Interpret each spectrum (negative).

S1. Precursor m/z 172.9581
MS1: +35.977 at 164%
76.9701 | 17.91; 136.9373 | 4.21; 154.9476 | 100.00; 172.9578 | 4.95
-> Tentative composition C2H5O5S2-. This scan alone may not settle the call. RT = 930 s Energy setting: 77.
Fragment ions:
m/z 172.9578 C2H5O5S2- (precursor)
m/z 154.9476 C2H3O4S2-
m/z 136.9373 C2HO3S2-
m/z 76.9701 CHO2S-

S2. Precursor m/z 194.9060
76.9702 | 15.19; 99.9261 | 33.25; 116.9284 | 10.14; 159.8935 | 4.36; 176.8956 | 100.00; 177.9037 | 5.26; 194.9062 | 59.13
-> Reads as inorganic or metal-containing ion. RT = 932 s Energy setting: 77.

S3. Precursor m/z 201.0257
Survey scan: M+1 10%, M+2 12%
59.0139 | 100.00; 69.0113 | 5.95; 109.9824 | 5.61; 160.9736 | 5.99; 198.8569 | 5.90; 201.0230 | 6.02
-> Candidate ion formulas, none certain: C5H13O4S2- (score 0.10, explains 51%). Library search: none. RT = 931 s Energy setting: 77.

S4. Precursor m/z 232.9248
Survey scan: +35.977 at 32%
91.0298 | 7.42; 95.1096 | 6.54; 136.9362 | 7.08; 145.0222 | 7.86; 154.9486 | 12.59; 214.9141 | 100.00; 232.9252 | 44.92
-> Reads as inorganic or metal-containing ion. RT = 931 s Energy setting: 77.

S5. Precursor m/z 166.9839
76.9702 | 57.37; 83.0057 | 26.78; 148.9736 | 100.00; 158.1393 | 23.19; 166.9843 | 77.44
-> Reads as inorganic or metal-containing ion. RT = 932 s Energy setting: 77.

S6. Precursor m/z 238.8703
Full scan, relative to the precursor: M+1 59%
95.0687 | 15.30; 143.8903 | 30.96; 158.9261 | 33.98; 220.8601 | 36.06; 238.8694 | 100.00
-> Reads as inorganic or metal-containing ion. RT = 931 s Energy setting: 77.

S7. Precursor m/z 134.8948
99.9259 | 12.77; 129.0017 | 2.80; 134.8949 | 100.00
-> Reads as inorganic or metal-containing ion. This scan alone may not settle the call. RT = 930 s Energy setting: 77.

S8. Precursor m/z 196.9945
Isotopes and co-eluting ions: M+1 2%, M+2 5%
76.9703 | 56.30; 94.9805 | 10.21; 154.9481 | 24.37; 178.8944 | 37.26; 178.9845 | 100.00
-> Reads as inorganic or metal-containing ion. RT = 931 s Energy setting: 77.

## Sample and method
Organism: Escherichia coli
Instrument: Thermo Orbitrap Exploris 240
Sample: material: bacterial cell pellet; strain: clinical isolate; dose: 4x MIC; time: 2 h
Data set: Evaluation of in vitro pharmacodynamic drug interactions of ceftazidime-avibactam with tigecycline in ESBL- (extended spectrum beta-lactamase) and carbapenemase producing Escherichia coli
